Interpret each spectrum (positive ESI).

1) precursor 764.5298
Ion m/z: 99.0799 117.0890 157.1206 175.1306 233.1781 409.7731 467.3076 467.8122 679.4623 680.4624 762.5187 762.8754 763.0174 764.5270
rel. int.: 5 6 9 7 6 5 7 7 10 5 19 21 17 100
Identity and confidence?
No formula scored well. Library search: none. It comes off at 9.2 min.

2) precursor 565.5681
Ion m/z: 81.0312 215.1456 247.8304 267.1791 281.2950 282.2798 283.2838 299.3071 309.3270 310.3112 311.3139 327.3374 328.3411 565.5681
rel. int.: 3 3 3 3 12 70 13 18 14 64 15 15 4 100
ion: - - - - [C18H37N2+] [C18H36NO+] - [C18H39N2O+] [C20H41N2+] [C20H40NO+] - [C20H43N2O+] - [C36H73N2O2+ precursor]
Identity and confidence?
Likely N-[2-(hexadecanoylamino)ethyl]octadecanamide, CCCCCCCCCCCCCCCCCC(=O)NCCNC(=O)CCCCCCCCCCCCCCC or a close isomer (C36H72N2O2, [M+H]+). Estimated probability 0.72. It comes off at 9.0 min.
Structure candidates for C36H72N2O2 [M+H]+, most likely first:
  N-[2-(hexadecanoylamino)ethyl]octadecanamide, CCCCCCCCCCCCCCCCCC(=O)NCCNC(=O)CCCCCCCCCCCCCCC 72%
  none of these 28%

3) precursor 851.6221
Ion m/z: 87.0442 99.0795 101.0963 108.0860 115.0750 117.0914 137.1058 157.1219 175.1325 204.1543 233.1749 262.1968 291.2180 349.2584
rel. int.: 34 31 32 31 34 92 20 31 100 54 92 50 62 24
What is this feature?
Small ions: 117.0914 C6H13O2+, 101.0963 C6H13O+, 87.0442 C4H7O2+. No formula scored well. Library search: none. It comes off at 9.1 min.

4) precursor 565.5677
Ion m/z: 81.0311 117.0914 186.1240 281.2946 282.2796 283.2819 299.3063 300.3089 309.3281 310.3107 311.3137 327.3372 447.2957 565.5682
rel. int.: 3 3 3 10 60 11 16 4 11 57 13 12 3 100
ion: - [C6H13O2+] - [C18H37N2+] [C18H36NO+] - [C18H39N2O+] - [C20H41N2+] [C20H40NO+] - [C20H43N2O+] - [C36H73N2O2+ precursor]
Best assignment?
Likely N-[2-(hexadecanoylamino)ethyl]octadecanamide, CCCCCCCCCCCCCCCCCC(=O)NCCNC(=O)CCCCCCCCCCCCCCC or a close isomer (C36H72N2O2, [M+H]+). Estimated probability 0.72. It comes off at 9.0 min.
Structure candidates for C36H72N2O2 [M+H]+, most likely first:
  N-[2-(hexadecanoylamino)ethyl]octadecanamide, CCCCCCCCCCCCCCCCCC(=O)NCCNC(=O)CCCCCCCCCCCCCCC 72%
  none of these 28%

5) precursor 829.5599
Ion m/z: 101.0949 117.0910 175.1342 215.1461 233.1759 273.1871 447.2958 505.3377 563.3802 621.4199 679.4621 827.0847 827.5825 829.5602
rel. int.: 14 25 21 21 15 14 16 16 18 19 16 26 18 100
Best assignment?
Small ions: 117.0910 C6H13O2+. No formula scored well. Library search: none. It comes off at 9.0 min.

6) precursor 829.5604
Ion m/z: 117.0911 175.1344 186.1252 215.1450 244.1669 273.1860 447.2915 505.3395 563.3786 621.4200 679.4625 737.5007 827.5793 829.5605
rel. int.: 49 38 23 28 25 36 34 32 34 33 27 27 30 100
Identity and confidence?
Small ions: 117.0911 C6H13O2+. No formula scored well. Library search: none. It comes off at 9.0 min.

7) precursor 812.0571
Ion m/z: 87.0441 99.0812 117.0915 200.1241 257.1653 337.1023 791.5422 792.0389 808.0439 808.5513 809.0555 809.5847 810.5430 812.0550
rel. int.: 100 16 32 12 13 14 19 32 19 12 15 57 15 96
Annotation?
Small ions: 117.0915 C6H13O2+, 99.0812 C6H11O+, 87.0441 C4H7O2+. No formula scored well. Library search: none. It comes off at 9.0 min.

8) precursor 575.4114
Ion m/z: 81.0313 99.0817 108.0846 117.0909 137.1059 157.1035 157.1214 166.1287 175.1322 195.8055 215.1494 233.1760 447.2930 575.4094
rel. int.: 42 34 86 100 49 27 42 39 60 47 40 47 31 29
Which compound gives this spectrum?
No formula scored well. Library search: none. It comes off at 9.1 min.

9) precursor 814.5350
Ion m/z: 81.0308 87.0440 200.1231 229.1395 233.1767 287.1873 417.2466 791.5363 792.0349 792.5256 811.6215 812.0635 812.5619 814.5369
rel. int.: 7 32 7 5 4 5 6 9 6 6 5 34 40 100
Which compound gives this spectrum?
Small ions: 87.0440 C4H7O2+. No formula scored well. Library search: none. It comes off at 9.0 min.

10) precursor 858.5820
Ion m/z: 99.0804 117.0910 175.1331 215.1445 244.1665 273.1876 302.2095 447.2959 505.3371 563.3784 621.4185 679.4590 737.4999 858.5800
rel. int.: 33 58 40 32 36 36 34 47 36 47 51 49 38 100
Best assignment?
Small ions: 99.0804 C6H11O+. No formula scored well. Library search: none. It comes off at 9.2 min.

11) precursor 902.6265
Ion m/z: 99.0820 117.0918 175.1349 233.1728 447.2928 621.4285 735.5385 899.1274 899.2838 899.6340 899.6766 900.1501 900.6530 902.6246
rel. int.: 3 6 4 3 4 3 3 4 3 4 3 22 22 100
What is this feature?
Small ions: 117.0918 C6H13O2+. No formula scored well. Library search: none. It comes off at 9.2 min.

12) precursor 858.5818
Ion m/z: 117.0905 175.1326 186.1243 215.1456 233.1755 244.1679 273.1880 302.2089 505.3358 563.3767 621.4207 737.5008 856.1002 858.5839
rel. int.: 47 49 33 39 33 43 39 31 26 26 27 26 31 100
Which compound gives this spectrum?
No formula scored well. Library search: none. It comes off at 9.2 min.

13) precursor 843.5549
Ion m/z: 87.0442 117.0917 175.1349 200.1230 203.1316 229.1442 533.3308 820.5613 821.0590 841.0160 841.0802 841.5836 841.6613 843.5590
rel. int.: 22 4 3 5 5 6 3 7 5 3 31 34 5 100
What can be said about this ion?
Small ions: 117.0917 C6H13O2+, 87.0442 C4H7O2+. No formula scored well. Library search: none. It comes off at 9.2 min.

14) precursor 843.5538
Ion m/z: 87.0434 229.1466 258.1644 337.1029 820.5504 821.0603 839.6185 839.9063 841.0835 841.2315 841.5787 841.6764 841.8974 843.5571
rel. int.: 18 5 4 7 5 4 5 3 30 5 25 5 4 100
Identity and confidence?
Small ions: 87.0434 C4H7O2+. No formula scored well. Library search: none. It comes off at 9.2 min.

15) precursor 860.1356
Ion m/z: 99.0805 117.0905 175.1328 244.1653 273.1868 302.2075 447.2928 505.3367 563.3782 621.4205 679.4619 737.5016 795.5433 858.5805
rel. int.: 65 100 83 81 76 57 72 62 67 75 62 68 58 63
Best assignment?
Small ions: 99.0805 C6H11O+. No formula scored well. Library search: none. It comes off at 9.1 min.

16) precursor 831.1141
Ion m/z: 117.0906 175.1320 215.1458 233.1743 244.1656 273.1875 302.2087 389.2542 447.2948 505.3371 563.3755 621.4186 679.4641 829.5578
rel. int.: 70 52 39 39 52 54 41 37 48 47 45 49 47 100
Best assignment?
No formula scored well. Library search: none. It comes off at 9.0 min.

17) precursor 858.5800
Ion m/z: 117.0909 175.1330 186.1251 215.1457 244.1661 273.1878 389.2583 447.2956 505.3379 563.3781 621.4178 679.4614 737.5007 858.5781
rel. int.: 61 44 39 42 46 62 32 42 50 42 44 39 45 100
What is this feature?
No formula scored well. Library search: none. It comes off at 9.2 min.

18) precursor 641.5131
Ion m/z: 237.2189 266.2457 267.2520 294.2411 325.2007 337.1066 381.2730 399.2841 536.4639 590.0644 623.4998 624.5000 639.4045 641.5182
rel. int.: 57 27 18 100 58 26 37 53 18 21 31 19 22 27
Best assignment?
The ion is C36H69N2O7+. A better scan would help confirm this. It comes off at 9.2 min.

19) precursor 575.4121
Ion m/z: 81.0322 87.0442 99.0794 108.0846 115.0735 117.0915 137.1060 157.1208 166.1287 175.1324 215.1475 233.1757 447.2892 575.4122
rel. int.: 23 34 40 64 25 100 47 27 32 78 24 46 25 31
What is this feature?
Small ions: 117.0915 C6H13O2+, 87.0442 C4H7O2+. No formula scored well. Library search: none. It comes off at 9.1 min.

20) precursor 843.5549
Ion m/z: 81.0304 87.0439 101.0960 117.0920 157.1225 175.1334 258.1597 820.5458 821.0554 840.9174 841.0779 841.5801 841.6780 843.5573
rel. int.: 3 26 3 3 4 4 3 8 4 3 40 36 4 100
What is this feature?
Small ions: 157.1225 C9H17O2+, 87.0439 C4H7O2+. No formula scored well. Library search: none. It comes off at 9.2 min.

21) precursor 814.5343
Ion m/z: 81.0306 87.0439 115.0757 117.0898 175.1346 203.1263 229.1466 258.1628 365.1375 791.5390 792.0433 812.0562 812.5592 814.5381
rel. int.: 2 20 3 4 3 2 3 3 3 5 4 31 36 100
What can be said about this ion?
Small ions: 115.0757 C6H11O2+, 87.0439 C4H7O2+. No formula scored well. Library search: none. It comes off at 9.0 min.

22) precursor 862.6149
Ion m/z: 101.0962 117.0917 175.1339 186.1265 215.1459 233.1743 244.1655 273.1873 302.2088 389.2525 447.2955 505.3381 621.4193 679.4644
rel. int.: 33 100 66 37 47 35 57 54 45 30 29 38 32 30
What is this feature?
Small ions: 117.0917 C6H13O2+, 101.0962 C6H13O+. No formula scored well. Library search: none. It comes off at 9.1 min.

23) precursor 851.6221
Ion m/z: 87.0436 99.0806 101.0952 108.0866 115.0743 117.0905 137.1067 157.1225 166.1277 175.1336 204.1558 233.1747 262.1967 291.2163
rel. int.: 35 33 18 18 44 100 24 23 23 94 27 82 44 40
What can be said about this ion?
Small ions: 157.1225 C9H17O2+, 137.1067 C8H13N2+, 99.0806 C6H11O+, 87.0436 C4H7O2+. No formula scored well. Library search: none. It comes off at 9.1 min.

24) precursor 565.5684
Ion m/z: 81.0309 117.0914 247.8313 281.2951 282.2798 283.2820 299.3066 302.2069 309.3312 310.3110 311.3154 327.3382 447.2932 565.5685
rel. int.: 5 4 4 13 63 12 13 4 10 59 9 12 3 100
ion: - [C6H13O2+] - [C18H37N2+] [C18H36NO+] - [C18H39N2O+] - - [C20H40NO+] - [C20H43N2O+] - [C36H73N2O2+ precursor]
Best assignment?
Likely N-[2-(hexadecanoylamino)ethyl]octadecanamide, CCCCCCCCCCCCCCCCCC(=O)NCCNC(=O)CCCCCCCCCCCCCCC or a close isomer (C36H72N2O2, [M+H]+). Estimated probability 0.71. It comes off at 9.0 min.
Structure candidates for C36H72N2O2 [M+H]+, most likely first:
  N-[2-(hexadecanoylamino)ethyl]octadecanamide, CCCCCCCCCCCCCCCCCC(=O)NCCNC(=O)CCCCCCCCCCCCCCC 71%
  none of these 29%

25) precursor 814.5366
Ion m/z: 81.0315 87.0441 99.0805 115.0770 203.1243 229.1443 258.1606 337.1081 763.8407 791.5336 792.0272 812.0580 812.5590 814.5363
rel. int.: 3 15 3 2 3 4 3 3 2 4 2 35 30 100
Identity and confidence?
Small ions: 99.0805 C6H11O+, 87.0441 C4H7O2+. No formula scored well. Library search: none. It comes off at 9.1 min.

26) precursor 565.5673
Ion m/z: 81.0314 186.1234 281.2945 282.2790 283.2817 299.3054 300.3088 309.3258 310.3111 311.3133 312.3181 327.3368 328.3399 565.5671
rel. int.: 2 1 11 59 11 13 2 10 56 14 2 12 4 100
ion: - - [C18H37N2+] [C18H36NO+] - [C18H39N2O+] - [C20H41N2+] [C20H40NO+] - - [C20H43N2O+] - [C36H73N2O2+ precursor]
Identity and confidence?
Likely N-[2-(hexadecanoylamino)ethyl]octadecanamide, CCCCCCCCCCCCCCCCCC(=O)NCCNC(=O)CCCCCCCCCCCCCCC or a close isomer (C36H72N2O2, [M+H]+). Class: Fatty Acyls. Estimated probability 0.73. It comes off at 9.0 min.
Structure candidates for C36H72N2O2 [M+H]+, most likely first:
  N-[2-(hexadecanoylamino)ethyl]octadecanamide, CCCCCCCCCCCCCCCCCC(=O)NCCNC(=O)CCCCCCCCCCCCCCC 73%
  none of these 27%

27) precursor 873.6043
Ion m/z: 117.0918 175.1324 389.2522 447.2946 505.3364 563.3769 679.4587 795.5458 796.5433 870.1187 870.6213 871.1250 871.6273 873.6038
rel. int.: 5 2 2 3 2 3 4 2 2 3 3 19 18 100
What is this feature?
Small ions: 117.0918 C6H13O2+. No formula scored well. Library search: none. It comes off at 9.1 min.

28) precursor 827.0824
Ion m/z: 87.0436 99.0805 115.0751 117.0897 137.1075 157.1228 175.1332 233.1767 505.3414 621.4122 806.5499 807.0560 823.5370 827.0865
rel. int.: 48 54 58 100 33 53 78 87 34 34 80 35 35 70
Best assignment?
Small ions: 157.1228 C9H17O2+, 137.1075 C8H13N2+, 99.0805 C6H11O+, 87.0436 C4H7O2+. No formula scored well. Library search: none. It comes off at 9.0 min.

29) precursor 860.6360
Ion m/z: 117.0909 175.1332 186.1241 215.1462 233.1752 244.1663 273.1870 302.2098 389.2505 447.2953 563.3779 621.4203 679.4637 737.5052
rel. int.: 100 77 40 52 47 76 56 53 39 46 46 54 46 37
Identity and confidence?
No formula scored well. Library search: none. It comes off at 9.1 min.

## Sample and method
Organism or sample type: Homo sapiens
Acquired on: maXis
Run details: material: feces
Project: Danone fermentation study
